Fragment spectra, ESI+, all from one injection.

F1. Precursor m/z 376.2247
low (<10%): m/z 87.098 98.058 102.058 124.077 130.071 166.085 [C9H12NO2+] 177.089 181.110 183.141 201.129 217.137 240.138 [C16H18NO+] 264.142 265.163 284.131
mid (10-40%): m/z 86.096 [C5H12N+] 120.080 [C8H10N+]
high (>40%): m/z 263.139 [C14H19N2O3+]
What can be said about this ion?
Likely formula C20H29N3O4 ([M+H]+, ion C20H30N3O4+). (p = 0.76). tR 244 s.
Chance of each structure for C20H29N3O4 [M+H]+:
  0.14 Ile-Pro-Phe, CCC(C)C(N)C(=O)N1CCCC1C(=O)NC(Cc1ccccc1)C(=O)O
  0.08 CC(C)CC(N)C(=O)N1CCC(C(=O)NC(C(=O)O)c2ccccc2)CC1
  0.07 Leu-Pro-Phe, CC(C)CC(N)C(=O)N1CCCC1C(=O)NC(Cc1ccccc1)C(=O)O
  0.71 not listed

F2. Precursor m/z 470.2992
mid (10-40%): m/z 86.094 116.070 [C5H10NO2+] 129.066 [C5H9N2O2+] 138.096 141.069 [C11H9+] 147.047 183.151 196.142 198.134 [C8H16N5O+] 224.136 [C6H18N5O4+] 225.106 229.156 [C14H19N3+•] 234.112 [C13H16NO3+] 242.154 [C16H20NO+] 355.233 [C17H31N4O4+]
high (>40%): m/z 177.055 [C10H9O3+] 197.126 [C8H15N5O+•] 214.155 [C10H20N3O2+]
What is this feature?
Tentative composition C22H40N5O6+. This spectrum alone may not be enough to confirm it. (p = 0.57). tR 241 s.

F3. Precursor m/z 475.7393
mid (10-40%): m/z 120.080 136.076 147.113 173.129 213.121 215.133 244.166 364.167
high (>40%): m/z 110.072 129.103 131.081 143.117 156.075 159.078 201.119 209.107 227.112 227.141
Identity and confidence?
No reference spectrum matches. Formula: undetermined. Small ions: 136.076 C8H10NO+, 129.103 C6H13N2O+. Commonly read as 136.076 (tyrosine immonium), though other structures fit. tR 235 s.

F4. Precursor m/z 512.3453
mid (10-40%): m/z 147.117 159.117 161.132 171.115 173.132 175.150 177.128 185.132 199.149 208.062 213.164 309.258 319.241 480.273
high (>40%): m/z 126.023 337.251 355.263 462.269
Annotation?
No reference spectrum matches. Formula: undetermined. Small ions: 173.132 C13H17+, 161.132 C12H17+, 159.117 C12H15+, 147.117 C11H15+. tR 245 s.

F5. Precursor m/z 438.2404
low (<10%): m/z 84.050 91.054 [C7H7+ benzyl/tropylium] 119.051 162.092 [C10H12NO+] 183.153 205.103 211.143 [C11H19N2O2+] 213.121 218.113 [C8H16N3O4+] 229.155 [C11H21N2O3+] 275.177 [C16H23N2O2+] 293.204
mid (10-40%): m/z 110.070 [C5H8N3+] 120.079 185.163 292.198
high (>40%): m/z 147.045 [C9H7O2+ coumaroyl acylium] 204.102 [C12H14NO2+ from *CCCNC(=O)C=Cc1ccc(O)cc1]
Which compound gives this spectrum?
Likely Dicoumaroyl Spermidine, O=C(C=Cc1ccc(O)cc1)NCCCCNCCCNC(=O)C=Cc1ccc(O)cc1 (C25H31N3O4, [M+H]+). (p = 0.79). tR 242 s.
Chance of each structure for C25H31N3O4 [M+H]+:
  0.79 Dicoumaroyl Spermidine, O=C(C=Cc1ccc(O)cc1)NCCCCNCCCNC(=O)C=Cc1ccc(O)cc1
  0.21 not listed

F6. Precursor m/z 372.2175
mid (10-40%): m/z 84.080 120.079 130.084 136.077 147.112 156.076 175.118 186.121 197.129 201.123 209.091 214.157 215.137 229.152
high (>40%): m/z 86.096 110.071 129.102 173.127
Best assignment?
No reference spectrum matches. Formula: undetermined. Small ions: 136.077 C8H10NO+, 86.096 C5H12N+, 84.080 C5H10N+. Commonly read as 136.077 (tyrosine immonium), 86.096 (leucine or isoleucine immonium), 84.080 (lysine or pipecolate immonium), though other structures fit. tR 234 s.

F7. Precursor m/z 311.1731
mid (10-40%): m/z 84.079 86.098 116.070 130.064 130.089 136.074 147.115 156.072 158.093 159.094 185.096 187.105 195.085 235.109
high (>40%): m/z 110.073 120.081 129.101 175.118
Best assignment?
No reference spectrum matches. Formula: undetermined. Small ions: 120.081 C8H10N+, 116.070 C5H10NO2+. Commonly read as 120.081 (phenylalanine immonium), though other structures fit. tR 235 s.

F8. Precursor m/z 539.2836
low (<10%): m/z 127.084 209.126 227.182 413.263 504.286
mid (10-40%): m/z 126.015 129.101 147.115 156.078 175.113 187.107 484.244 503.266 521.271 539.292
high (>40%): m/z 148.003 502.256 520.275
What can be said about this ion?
Tentative composition C26H45NNaO7S+. What was isolated is the M+1 isotope of that ion. (p = 0.77). tR 250 s.

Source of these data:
Sample origin: Mus musculus
MS platform: maXis
Method: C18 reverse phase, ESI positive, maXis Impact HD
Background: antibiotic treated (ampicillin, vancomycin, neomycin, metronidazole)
Health: healthy
Extract: methanol-water (7:3)
Treatment: gavage of Taurocholic acid
Material: jejunum
Data set: Antibiotic Mice All Tissue
